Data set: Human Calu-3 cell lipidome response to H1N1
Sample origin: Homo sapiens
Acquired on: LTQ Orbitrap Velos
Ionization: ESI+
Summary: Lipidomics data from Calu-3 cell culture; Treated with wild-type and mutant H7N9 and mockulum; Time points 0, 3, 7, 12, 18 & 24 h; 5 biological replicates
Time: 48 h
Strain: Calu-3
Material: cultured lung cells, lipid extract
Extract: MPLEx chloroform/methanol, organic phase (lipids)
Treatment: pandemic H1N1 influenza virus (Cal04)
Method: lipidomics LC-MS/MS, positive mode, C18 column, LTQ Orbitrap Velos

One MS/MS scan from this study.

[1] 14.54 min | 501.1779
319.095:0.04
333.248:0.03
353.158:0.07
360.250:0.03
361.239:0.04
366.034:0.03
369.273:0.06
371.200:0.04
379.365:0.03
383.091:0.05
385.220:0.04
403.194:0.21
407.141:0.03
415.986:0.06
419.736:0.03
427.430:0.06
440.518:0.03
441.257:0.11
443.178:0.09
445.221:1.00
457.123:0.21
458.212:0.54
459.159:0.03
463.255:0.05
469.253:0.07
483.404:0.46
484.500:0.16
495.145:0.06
Tentative composition C21H36NaO8P2+. This ion alone may not settle the call.
